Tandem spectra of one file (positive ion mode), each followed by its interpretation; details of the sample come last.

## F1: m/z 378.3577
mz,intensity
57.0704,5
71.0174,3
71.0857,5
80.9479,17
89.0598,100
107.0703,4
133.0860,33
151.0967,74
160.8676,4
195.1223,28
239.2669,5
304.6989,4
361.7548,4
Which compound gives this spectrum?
Tentative composition C21H48NO4+. Confidence 0.62. It comes off at 5.1 min.
Possible structures for C21H44O4 [M+NH4]+ (probability): 2-[2-(2-pentadecoxyethoxy)ethoxy]ethanol, CCCCCCCCCCCCCCCOCCOCCOCCO 47% | not listed 53%
Peak assignments: m/z 57.0704 C4H9+ | m/z 71.0857 C5H11+ | m/z 107.0703 C4H11O3+ | m/z 151.0967 C6H15O4+

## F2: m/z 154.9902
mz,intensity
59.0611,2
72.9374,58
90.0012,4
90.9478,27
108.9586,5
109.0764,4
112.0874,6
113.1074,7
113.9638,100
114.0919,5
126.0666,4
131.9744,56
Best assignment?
Likely inorganic or metal-containing ion. Confidence 0.80. It comes off at 5.2 min.

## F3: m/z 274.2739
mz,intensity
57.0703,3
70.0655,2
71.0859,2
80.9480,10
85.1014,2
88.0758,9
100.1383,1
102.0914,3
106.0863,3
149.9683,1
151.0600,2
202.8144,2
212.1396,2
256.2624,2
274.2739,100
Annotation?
Ion formula C16H36NO2+; adduct and structure open. Confidence 1.00. It comes off at 5.2 min.
Peak assignments: m/z 57.0703 C4H9+ | m/z 71.0859 C5H11+ | m/z 85.1014 C6H13+ loss of C10H23NO2 | m/z 256.2624 C16H34NO+ loss of H2O | m/z 274.2739 C16H36NO2+ (precursor)

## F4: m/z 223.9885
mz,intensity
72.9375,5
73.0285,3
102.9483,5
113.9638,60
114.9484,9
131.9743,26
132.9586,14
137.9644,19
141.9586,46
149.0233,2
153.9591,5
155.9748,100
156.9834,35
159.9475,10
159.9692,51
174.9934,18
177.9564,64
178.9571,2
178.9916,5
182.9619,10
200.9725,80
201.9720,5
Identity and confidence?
Likely inorganic or metal-containing ion. Confidence 0.80. It comes off at 5.2 min.

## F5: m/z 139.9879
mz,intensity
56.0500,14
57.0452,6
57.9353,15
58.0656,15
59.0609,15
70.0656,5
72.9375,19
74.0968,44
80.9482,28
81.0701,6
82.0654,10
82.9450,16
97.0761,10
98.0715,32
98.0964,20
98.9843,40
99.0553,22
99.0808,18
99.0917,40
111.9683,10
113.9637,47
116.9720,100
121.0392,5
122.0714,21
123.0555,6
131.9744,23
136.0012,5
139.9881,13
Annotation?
Likely inorganic or metal-containing ion. This scan alone may not settle the call. Confidence 0.78. It comes off at 5.2 min.

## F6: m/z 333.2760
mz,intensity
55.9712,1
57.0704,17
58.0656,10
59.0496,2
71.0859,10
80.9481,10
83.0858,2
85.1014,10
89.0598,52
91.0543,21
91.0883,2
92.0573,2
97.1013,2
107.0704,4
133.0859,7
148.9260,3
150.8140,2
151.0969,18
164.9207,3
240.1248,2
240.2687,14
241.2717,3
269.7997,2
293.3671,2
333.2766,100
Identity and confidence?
Likely formula C20H38O2 ([M+Na]+, ion C20H38NaO2+). Another ion of the same compound would help confirm this. Confidence 0.80. It comes off at 5.2 min.
Peak assignments: m/z 57.0704 C4H9+ | m/z 71.0859 C5H11+ | m/z 85.1014 C6H13+ | m/z 91.0543 C7H7+ | m/z 97.1013 C7H13+ | m/z 333.2766 C20H38NaO2+ (precursor)

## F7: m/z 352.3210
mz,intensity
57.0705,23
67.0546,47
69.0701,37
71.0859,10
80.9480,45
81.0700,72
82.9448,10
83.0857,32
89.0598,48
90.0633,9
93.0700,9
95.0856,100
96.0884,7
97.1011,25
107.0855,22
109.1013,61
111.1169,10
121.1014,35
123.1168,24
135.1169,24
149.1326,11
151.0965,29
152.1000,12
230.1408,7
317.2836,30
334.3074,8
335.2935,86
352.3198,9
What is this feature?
Likely formula C22H38O2 ([M+NH4]+, ion C22H42NO2+). Confidence 0.88. It comes off at 5.2 min.
Peak assignments: m/z 57.0705 C4H9+ | m/z 67.0546 C5H7+ | m/z 69.0701 C5H9+ | m/z 71.0859 C5H11+ | m/z 81.0700 C6H9+ | m/z 83.0857 C6H11+ | m/z 93.0700 C7H9+ | m/z 95.0856 C7H11+ | m/z 97.1011 C7H13+ | m/z 107.0855 C8H11+ | m/z 109.1013 C8H13+ | m/z 111.1169 C8H15+ | m/z 121.1014 C9H13+ | m/z 123.1168 C9H15+ | m/z 135.1169 C10H15+ | m/z 149.1326 C11H17+ | m/z 317.2836 C22H37O+ loss of H2O + NH3 | m/z 335.2935 C22H39O2+ loss of NH3 | m/z 352.3198 C22H42NO2+ (precursor)

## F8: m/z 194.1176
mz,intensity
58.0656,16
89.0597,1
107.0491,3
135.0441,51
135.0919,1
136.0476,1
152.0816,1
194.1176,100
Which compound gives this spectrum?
Likely formula C11H16NO2 ([M]+, ion C11H16NO2+). Confidence 0.88. It comes off at 5.2 min.
Possible structures for C11H16NO2 [M]+ (probability): (4-carboxyphenyl)methyl-trimethylazanium, C[N+](C)(C)Cc1ccc(C(=O)O)cc1 57% | (3-carboxyphenyl)methyl-trimethylazanium, C[N+](C)(C)Cc1cccc(C(=O)O)c1 6% | not listed 37%
Peak assignments: m/z 58.0656 C3H8N+ loss of C8H8O2 | m/z 107.0491 C7H7O+ loss of C4H9NO | m/z 135.0441 C8H7O2+ loss of C3H9N | m/z 194.1176 C11H16NO2+ (precursor)

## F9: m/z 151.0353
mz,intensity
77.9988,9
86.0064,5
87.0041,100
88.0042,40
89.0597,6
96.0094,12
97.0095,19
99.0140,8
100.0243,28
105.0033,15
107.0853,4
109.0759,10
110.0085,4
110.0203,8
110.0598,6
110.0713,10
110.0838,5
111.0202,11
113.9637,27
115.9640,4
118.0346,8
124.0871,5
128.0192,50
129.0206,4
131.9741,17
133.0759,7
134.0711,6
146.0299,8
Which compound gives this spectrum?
Likely magnesium adduct ion: MgC5H7N2O2+. Confidence 0.64. It comes off at 5.3 min.

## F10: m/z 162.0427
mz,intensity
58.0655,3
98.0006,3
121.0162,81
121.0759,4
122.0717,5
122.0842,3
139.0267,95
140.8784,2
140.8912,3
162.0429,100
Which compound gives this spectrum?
Likely calcium adduct ion: CaC2H10N4O2+. Confidence 0.67. It comes off at 5.3 min.

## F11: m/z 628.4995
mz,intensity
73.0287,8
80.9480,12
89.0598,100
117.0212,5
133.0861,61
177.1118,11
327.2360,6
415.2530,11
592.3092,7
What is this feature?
[M+NH4]+ of C32H66O10; a weak lead is CCCCCCCCCCCCCCOCCOCCOCCOCCOCCOCCOCCOCCOCCO or something close to it. Confidence 0.65. It comes off at 5.3 min.
Possible structures for C32H66O10 [M+NH4]+ (probability): CCCCCCCCCCCCCCOCCOCCOCCOCCOCCOCCOCCOCCOCCO 65% | not listed 35%
Peak assignments: m/z 73.0287 C3H5O2+ | m/z 89.0598 C4H9O2+ | m/z 133.0861 C6H13O3+ | m/z 177.1118 C8H17O4+ | m/z 415.2530 C18H39O10+

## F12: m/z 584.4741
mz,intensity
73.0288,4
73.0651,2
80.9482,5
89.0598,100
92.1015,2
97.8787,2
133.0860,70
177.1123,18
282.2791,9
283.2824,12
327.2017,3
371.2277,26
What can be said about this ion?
[M+NH4]+ of C30H62O9; a weak lead is CCCCCCCCCCCCCCOCCOCCOCCOCCOCCOCCOCCOCCO or something close to it. Confidence 0.60. It comes off at 5.3 min.
Possible structures for C30H62O9 [M+NH4]+ (probability): CCCCCCCCCCCCCCOCCOCCOCCOCCOCCOCCOCCOCCO 60% | not listed 40%
Peak assignments: m/z 89.0598 C4H9O2+ | m/z 133.0860 C6H13O3+ | m/z 177.1123 C8H17O4+ | m/z 282.2791 C18H36NO+ | m/z 371.2277 C16H35O9+

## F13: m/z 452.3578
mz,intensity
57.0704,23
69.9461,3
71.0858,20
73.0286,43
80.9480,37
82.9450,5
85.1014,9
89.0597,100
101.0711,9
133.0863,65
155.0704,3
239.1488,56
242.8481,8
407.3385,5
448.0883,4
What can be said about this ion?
Likely formula C23H46O7 ([M+NH4]+, ion C23H50NO7+). Confidence 0.87. It comes off at 5.3 min.
Possible structures for C23H46O7 [M+NH4]+ (probability): CCCCCCCCCCCCOCCOCCOCCOCCOCCOC=O (in silico) 9% | C=CCCCCCCCCCOCCOCCOCCOCCOCCOCCO 7% | not listed 84%
Peak assignments: m/z 57.0704 C4H9+ | m/z 71.0858 C5H11+ | m/z 73.0286 C3H5O2+ | m/z 85.1014 C6H13+ | m/z 89.0597 C4H9O2+ | m/z 133.0863 C6H13O3+ | m/z 239.1488 C10H23O6+ | m/z 407.3385 C22H47O6+ loss of CH3NO

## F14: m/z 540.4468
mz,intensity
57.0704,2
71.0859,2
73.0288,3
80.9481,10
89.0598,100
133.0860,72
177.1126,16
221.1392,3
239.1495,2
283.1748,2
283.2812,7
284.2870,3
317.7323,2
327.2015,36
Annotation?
[M+NH4]+ of C28H58O8; a weak lead is CCCCCCCCCCCCCCOCCOCCOCCOCCOCCOCCOCCO or something close to it. Confidence 0.60. It comes off at 5.4 min.
Possible structures for C28H58O8 [M+NH4]+ (probability): CCCCCCCCCCCCCCOCCOCCOCCOCCOCCOCCOCCO 60% | not listed 40%
Peak assignments: m/z 327.2015 C14H31O8+

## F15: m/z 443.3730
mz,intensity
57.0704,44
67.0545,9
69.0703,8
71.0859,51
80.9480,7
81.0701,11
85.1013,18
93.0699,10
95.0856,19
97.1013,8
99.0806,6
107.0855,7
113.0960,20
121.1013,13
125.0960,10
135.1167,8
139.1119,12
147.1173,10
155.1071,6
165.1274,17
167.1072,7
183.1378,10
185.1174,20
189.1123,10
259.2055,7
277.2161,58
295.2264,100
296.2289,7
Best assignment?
Tentative composition C26H51O5+. Another ion of the same compound would help confirm this. Confidence 0.55. It comes off at 5.4 min.
Peak assignments: m/z 57.0704 C4H9+ | m/z 67.0545 C5H7+ | m/z 69.0703 C5H9+ | m/z 71.0859 C5H11+ | m/z 81.0701 C6H9+ | m/z 85.1013 C6H13+ | m/z 93.0699 C7H9+ | m/z 95.0856 C7H11+ | m/z 97.1013 C7H13+ | m/z 99.0806 C6H11O+ | m/z 107.0855 C8H11+ | m/z 113.0960 C7H13O+ | m/z 121.1013 C9H13+ | m/z 125.0960 C8H13O+ | m/z 135.1167 C10H15+ | m/z 139.1119 C9H15O+ | m/z 147.1173 C11H15+ | m/z 155.1071 C9H15O2+ | m/z 165.1274 C11H17O+ | m/z 167.1072 C10H15O2+ | m/z 183.1378 C11H19O2+ | m/z 185.1174 C10H17O3+ | m/z 189.1123 C9H17O4+

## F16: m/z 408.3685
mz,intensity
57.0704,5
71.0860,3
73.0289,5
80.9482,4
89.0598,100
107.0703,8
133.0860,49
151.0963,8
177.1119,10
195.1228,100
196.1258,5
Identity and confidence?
[M+NH4]+ of C22H46O5; a weak lead is 2-[2-[2-(2-tetradecoxyethoxy)ethoxy]ethoxy]ethanol, CCCCCCCCCCCCCCOCCOCCOCCOCCO or something close to it. Likely class: Organooxygen compounds. Confidence 0.64. It comes off at 5.4 min.
Possible structures for C22H46O5 [M+NH4]+ (probability): 2-[2-[2-(2-tetradecoxyethoxy)ethoxy]ethoxy]ethanol, CCCCCCCCCCCCCCOCCOCCOCCOCCO 64% | not listed 36%
Peak assignments: m/z 57.0704 C4H9+ | m/z 73.0289 C3H5O2+ | m/z 107.0703 C4H11O3+ | m/z 151.0963 C6H15O4+ | m/z 195.1228 C8H19O5+

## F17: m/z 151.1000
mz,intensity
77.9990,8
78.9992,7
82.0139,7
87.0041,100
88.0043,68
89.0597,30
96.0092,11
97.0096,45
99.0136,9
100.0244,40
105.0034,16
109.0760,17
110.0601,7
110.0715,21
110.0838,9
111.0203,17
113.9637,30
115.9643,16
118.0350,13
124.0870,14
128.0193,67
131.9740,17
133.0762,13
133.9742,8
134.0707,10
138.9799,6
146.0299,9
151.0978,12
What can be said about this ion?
Fragments with one fitting formula: 110.0601 C6H8NO+. It comes off at 5.4 min.

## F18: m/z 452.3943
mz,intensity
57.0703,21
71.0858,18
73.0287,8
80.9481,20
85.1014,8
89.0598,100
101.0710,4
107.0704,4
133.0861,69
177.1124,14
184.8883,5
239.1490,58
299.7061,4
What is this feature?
[M+NH4]+ of C24H50O6; probably CCCCCCCCCCCCCCOCCOCCOCCOCCOCCO or a near isomer. Likely class: Organooxygen compounds. Confidence 0.73. It comes off at 5.4 min.
Possible structures for C24H50O6 [M+NH4]+ (probability): CCCCCCCCCCCCCCOCCOCCOCCOCCOCCO 73% | not listed 27%
Peak assignments: m/z 57.0703 C4H9+ | m/z 71.0858 C5H11+ | m/z 73.0287 C3H5O2+ | m/z 85.1014 C6H13+ | m/z 239.1490 C10H23O6+

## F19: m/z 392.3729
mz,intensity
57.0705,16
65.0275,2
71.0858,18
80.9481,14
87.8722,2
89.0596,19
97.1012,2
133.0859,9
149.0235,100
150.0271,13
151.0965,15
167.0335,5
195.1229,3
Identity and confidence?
Likely formula C22H46O4 ([M+NH4]+, ion C22H50NO4+). It comes off at 5.4 min.

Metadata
Source given for the study: environmental samples
Mass spectrometer: Q Exactive
Preparation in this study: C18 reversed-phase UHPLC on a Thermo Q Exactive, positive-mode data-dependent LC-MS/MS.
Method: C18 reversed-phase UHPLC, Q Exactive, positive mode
Project: EMP 500 Metabolomics
MassIVE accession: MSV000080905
